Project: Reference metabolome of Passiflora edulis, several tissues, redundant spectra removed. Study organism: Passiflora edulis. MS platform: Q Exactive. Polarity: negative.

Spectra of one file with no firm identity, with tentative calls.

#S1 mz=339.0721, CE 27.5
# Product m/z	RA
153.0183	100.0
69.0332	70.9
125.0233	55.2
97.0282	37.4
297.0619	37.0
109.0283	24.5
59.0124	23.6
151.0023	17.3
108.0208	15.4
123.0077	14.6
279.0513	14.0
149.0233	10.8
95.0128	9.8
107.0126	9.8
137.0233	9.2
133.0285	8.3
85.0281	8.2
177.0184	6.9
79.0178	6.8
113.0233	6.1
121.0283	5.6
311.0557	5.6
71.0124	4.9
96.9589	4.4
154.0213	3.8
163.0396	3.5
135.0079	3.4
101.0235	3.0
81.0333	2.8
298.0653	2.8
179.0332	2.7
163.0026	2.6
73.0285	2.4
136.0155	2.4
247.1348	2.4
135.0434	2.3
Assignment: Precursor loses C2H2O to 297.0619, C2H4O2 to 279.0513. Fragments with one fitting formula: 108.0208 C4H2N3O-.

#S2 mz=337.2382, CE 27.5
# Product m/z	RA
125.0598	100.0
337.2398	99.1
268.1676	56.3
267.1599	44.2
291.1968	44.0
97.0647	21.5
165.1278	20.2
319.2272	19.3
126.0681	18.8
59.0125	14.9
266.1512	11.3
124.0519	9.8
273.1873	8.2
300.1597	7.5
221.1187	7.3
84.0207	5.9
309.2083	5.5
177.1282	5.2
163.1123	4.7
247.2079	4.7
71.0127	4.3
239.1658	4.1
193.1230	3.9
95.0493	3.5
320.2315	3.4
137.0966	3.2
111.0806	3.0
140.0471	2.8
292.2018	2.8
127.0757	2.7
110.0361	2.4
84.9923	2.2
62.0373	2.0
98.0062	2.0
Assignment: Composition C20H33O4-; not identified further.

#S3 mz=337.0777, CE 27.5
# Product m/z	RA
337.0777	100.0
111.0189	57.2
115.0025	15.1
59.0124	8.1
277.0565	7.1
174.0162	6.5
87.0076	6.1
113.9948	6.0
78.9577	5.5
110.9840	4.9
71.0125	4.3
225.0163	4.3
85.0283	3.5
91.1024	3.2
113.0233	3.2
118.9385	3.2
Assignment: Composition C12H17O11-; not identified further.

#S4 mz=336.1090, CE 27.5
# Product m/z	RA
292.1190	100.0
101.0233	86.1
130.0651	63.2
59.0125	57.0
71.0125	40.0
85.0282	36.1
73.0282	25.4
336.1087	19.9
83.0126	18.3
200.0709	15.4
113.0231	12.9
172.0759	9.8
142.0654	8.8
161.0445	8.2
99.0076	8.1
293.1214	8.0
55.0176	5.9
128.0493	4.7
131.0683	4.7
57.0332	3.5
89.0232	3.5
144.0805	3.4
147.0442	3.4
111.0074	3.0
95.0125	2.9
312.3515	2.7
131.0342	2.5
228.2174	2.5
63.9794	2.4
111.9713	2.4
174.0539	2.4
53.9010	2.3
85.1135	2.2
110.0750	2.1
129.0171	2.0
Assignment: Tentatively N-glucopyranosyl indole-3-acetic acid, O=C(O)Cc1cn(C2OC(CO)C(O)C(O)C2O)c2ccccc12 or a related isomer (C16H19NO7, [M-H]-).

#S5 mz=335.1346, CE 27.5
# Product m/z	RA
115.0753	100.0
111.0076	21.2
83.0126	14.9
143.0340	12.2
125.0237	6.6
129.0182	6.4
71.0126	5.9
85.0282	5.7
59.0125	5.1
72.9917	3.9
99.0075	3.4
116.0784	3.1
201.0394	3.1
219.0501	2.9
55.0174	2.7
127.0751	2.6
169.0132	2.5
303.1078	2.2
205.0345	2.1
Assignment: Tentative composition C14H23O9-.

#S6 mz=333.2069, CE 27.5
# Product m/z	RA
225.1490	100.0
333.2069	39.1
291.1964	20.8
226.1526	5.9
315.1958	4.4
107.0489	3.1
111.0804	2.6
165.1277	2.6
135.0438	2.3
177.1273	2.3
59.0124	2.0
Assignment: Composition C20H29O4-; not identified further.

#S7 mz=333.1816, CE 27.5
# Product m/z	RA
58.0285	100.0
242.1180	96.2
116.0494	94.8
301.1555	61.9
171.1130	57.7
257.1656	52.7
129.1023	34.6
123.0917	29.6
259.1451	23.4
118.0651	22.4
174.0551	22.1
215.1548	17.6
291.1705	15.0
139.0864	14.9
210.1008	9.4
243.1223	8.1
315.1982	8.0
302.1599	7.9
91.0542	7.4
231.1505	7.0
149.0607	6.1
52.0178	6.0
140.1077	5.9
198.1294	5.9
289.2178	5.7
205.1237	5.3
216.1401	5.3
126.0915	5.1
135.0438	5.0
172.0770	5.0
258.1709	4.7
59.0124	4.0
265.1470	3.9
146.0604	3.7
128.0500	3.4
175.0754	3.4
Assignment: Precursor loses CH4O to 301.1555, C3H9NO2 to 242.1180.

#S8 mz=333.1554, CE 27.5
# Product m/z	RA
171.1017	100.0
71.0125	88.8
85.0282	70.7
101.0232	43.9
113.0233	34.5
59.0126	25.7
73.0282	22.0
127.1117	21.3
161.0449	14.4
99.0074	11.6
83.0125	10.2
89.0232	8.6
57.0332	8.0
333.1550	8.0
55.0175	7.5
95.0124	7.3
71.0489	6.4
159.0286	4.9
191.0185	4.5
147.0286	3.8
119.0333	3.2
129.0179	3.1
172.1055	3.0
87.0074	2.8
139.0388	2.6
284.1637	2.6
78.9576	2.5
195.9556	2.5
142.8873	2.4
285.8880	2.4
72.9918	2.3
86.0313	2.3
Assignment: Tentative composition C15H25O8-. The call may need more than this one scan.

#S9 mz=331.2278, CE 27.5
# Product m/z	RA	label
299.2014	100.0	C20H27O2-
331.2277	17.4	precursor
300.2047	9.6
Assignment: Ion C21H31O3-, likely [M-H]- of C21H32O3; structure open. Confidence 0.88.

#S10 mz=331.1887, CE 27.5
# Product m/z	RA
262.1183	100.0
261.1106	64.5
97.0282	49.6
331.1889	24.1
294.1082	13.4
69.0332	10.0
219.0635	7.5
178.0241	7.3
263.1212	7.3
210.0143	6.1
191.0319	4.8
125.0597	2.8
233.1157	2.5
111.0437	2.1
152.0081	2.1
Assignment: No annotation.

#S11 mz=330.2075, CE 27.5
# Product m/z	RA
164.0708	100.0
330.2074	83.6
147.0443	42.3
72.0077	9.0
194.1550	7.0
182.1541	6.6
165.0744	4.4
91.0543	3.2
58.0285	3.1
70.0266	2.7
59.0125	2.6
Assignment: Tentative composition C20H28NO3-.

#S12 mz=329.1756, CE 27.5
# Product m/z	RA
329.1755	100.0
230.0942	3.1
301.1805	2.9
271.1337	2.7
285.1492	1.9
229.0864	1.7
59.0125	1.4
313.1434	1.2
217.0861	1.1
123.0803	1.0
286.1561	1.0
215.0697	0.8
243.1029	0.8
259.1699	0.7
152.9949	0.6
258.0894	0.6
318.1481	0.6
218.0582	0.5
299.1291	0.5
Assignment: Ion C20H25O4-, likely [M-H]- of C20H26O4; structure open.

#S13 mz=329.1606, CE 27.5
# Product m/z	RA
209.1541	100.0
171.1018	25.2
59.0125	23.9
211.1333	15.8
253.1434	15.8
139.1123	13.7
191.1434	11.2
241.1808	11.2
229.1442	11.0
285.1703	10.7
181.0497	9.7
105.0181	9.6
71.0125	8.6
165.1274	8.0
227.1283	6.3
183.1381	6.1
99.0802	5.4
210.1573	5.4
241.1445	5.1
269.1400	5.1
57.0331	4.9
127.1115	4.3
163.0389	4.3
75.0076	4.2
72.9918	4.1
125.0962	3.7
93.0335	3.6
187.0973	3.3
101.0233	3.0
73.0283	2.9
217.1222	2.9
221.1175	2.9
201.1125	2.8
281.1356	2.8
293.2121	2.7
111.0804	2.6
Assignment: Ion C16H25O7-, likely [M-H]- of C16H26O7; structure open.

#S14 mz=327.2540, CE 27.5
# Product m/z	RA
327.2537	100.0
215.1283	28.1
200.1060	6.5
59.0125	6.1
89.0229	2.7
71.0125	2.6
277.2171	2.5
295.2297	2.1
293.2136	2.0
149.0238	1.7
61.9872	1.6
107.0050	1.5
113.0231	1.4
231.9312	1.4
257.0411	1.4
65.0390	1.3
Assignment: Ion C19H35O4-, likely [M-H]- of C19H36O4; structure open.

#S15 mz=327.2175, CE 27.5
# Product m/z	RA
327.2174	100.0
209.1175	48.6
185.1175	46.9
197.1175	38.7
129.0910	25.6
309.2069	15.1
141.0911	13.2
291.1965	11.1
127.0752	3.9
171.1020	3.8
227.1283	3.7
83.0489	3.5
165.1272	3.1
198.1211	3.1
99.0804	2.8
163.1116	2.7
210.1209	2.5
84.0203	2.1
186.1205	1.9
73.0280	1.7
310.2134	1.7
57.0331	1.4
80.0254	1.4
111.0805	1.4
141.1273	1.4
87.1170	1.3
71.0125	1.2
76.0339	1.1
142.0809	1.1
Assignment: Tentative composition C18H31O5-. The call may need more than this one scan.

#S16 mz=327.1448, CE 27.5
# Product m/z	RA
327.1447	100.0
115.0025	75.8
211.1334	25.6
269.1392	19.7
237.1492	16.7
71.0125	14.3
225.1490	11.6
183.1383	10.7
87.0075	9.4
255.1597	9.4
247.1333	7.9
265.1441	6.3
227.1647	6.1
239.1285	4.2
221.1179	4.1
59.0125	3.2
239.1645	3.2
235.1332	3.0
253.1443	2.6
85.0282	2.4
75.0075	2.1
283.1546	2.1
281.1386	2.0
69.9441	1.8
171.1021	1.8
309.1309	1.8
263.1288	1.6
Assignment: Tentative composition C16H23O7-.
